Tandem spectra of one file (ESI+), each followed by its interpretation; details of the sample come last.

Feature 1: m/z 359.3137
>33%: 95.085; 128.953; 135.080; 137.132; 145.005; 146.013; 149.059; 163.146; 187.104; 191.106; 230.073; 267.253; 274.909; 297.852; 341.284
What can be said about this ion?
Tentative composition C21H43O4+. It comes off at 30.6 min.

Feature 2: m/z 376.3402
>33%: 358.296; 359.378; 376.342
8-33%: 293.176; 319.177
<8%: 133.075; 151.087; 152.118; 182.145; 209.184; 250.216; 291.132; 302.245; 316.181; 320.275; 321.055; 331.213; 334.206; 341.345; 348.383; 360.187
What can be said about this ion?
Tentative composition C21H46NO4+. A better scan would help confirm this. Much of the strong signal is not assigned to this ion. It comes off at 30.7 min.

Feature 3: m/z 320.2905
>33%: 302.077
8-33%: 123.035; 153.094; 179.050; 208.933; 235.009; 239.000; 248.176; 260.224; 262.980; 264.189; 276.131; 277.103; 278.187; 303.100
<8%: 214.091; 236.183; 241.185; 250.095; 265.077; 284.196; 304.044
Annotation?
Tentative composition C19H39NNaO+. Another ion of the same compound would help confirm this. It comes off at 30.7 min.

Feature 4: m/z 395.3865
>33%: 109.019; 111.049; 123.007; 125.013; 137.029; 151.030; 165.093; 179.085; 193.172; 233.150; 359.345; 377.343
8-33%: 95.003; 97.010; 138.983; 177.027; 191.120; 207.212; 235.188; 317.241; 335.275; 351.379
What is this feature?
The ion is C26H51O2+. A better scan would help confirm this. Much of the strong signal is not assigned to this ion. It comes off at 30.9 min.

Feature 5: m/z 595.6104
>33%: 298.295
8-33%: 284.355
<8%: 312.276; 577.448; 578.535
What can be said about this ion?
Tentative composition C38H79N2O2+. A better scan would help confirm this. It comes off at 30.9 min.

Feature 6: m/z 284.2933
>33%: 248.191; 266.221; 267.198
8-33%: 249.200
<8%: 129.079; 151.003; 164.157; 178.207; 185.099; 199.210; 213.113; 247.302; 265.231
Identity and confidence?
Tentative composition C18H38NO+. A better scan would help confirm this. Much of the strong signal is not assigned to this ion. It comes off at 30.9 min.

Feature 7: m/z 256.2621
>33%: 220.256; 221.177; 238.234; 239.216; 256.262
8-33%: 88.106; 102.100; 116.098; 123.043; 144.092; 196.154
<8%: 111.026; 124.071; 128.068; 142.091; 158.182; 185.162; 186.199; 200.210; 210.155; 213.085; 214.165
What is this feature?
Tentative composition C16H34NO+. A better scan would help confirm this. Much of the strong signal is not assigned to this ion. It comes off at 30.9 min.

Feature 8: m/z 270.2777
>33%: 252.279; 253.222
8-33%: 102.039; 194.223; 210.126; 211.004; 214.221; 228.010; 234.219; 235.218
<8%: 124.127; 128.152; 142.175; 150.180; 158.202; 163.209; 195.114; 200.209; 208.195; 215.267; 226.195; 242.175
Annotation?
Tentative composition C17H36NO+. Much of the strong signal is not assigned to this ion. It comes off at 31.0 min.

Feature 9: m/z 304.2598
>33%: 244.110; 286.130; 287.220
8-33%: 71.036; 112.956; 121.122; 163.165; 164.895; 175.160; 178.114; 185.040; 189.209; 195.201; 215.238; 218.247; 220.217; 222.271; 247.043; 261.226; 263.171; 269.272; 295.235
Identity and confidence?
The ion is C18H35NNaO+. Another ion of the same compound would help confirm this. It comes off at 31.1 min.

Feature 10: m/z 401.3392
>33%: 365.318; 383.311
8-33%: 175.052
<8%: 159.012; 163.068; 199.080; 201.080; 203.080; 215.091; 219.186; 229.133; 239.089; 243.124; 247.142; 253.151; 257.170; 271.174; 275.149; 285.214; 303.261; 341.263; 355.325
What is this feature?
Tentative composition C27H45O2+. A better scan would help confirm this. Much of the strong signal is not assigned to this ion. It comes off at 31.2 min.

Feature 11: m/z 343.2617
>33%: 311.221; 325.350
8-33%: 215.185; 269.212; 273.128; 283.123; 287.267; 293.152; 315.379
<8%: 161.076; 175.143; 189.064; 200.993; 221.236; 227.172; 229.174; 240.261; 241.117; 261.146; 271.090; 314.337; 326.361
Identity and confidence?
The ion is C23H35O2+. A better scan would help confirm this. Much of the strong signal is not assigned to this ion. It comes off at 31.3 min.

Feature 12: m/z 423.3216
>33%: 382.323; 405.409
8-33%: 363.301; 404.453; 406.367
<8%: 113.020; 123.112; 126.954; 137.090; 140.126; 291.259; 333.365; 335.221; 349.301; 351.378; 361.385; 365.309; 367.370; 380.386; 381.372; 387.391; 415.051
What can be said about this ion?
Tentative composition C27H44NaO2+. Another ion of the same compound would help confirm this. It comes off at 31.3 min.

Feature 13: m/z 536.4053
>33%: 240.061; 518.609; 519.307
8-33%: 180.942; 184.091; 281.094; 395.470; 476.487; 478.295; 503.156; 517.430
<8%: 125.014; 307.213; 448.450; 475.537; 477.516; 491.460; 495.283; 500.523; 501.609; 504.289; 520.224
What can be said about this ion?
The ion is C28H59NO6P+. A better scan would help confirm this. It comes off at 31.4 min.

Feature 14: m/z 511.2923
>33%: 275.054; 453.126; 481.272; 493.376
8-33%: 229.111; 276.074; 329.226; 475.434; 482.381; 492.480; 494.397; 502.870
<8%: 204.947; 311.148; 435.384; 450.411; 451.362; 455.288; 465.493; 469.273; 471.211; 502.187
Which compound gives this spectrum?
The ion is C29H45NaO4P+. Another ion of the same compound would help confirm this. It comes off at 31.4 min.

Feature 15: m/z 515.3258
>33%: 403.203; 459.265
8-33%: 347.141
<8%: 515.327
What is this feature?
Likely formula C31H47O4P ([M+H]+, ion C31H48O4P+). Estimated probability 0.85. It comes off at 31.5 min.
Peaks:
- 347.141 = C19H24O4P+
- 403.203 = C23H32O4P+
- 459.265 = C27H40O4P+
- 515.327 = C31H48O4P+ precursor

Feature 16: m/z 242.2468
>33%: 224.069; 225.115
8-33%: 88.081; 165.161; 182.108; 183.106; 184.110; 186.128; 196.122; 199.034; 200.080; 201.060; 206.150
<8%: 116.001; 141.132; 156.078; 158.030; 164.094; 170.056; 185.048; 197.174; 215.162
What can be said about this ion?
Tentative composition C15H32NO+. A better scan would help confirm this. Much of the strong signal is not assigned to this ion. It comes off at 31.5 min.

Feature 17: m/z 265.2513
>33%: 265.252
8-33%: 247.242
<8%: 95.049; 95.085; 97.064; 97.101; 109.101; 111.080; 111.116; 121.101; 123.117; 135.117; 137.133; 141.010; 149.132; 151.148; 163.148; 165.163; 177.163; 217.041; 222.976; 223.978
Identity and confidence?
Probably FA 18:1, C18H34O2, as [M+H-H2O]+. Estimated probability 0.82. It comes off at 31.5 min.
Peaks:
- 95.049 = C6H7O+
- 95.085 = C7H11+
- 97.064 = C6H9O+
- 97.101 = C7H13+
- 109.101 = C8H13+
- 111.080 = C7H11O+
- 111.116 = C8H15+
- 121.101 = C9H13+
- 123.117 = C9H15+
- 135.117 = C10H15+
- 137.133 = C10H17+
- 149.132 = C11H17+
- 151.148 = C11H19+
- 163.148 = C12H19+
- 165.163 = C12H21+
- 177.163 = C13H21+
- 247.242 = C18H31+
- 265.252 = C18H33O+ precursor

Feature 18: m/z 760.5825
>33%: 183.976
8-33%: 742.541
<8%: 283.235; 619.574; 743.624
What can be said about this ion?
Tentative composition C42H83NO8P+. A better scan would help confirm this. Estimated probability 0.73. It comes off at 31.7 min.

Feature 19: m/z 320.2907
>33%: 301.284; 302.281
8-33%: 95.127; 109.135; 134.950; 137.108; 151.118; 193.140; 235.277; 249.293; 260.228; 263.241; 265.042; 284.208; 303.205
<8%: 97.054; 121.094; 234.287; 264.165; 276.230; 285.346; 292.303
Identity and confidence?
Tentative composition C19H39NNaO+. It comes off at 31.7 min.

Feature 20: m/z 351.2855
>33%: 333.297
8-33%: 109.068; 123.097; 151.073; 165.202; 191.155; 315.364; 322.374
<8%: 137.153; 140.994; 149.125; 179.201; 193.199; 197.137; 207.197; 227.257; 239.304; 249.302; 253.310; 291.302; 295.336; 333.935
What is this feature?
Tentative composition C20H40NaO3+. Another ion of the same compound would help confirm this. Much of the strong signal is not assigned to this ion. It comes off at 32.0 min.

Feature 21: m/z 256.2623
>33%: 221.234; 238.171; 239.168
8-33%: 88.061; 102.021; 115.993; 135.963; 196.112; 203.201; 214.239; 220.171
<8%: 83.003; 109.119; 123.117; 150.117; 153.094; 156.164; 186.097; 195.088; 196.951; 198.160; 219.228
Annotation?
Tentative composition C16H34NO+. Much of the strong signal is not assigned to this ion. It comes off at 32.0 min.

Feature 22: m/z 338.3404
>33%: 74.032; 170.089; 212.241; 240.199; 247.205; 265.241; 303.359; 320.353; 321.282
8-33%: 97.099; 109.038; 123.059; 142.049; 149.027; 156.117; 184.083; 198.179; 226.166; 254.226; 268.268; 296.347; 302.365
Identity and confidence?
Tentative composition C22H44NO+. A better scan would help confirm this. It comes off at 32.0 min.

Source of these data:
Organism: Homo sapiens
Acquired on: LTQ Orbitrap Velos
Study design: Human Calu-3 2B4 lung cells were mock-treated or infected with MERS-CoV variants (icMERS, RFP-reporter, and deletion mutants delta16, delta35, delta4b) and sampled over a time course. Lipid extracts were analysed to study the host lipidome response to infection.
Run details: time: 18 hours; material: Calu-3 2B4 cells; treatment: MERS-CoV delta16 mutant infection; method: lipidomics, positive mode
Project: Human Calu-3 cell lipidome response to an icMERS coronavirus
